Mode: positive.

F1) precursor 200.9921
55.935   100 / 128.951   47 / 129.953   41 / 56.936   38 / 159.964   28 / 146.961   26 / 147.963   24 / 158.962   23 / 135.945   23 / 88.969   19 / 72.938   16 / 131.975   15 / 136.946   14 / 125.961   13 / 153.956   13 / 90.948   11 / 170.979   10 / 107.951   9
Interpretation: Likely inorganic or metal-containing ion. Elutes at 944 s.

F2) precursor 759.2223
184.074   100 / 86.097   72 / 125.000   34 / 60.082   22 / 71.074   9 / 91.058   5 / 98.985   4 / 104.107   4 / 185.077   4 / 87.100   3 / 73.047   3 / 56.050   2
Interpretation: No formula scored well. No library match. Elutes at 893 s.

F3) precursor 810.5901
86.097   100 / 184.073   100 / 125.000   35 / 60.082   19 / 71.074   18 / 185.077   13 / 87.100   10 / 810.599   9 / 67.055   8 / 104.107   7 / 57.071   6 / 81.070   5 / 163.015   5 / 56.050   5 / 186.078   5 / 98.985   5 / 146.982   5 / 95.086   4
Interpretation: No formula scored well. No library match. Elutes at 829 s.

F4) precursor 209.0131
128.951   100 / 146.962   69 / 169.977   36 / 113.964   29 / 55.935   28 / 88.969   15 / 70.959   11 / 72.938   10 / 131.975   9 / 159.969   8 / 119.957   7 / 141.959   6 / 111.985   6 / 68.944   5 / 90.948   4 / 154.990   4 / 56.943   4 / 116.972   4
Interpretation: Likely inorganic or metal-containing ion. Elutes at 943 s.

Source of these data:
Species: Mus musculus
Acquired on: Q Exactive
Preparation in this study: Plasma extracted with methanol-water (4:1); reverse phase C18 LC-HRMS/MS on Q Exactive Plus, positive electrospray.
Sample metadata: health: healthy; material: blood plasma; method: C18 positive, Q Exactive Plus; strain: C57Bl/6j; extract: methanol-water (4:1); treatment: antibiotics
Title: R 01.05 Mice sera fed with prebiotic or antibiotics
Tags: C57Bl/6, Mice, plasma
Repository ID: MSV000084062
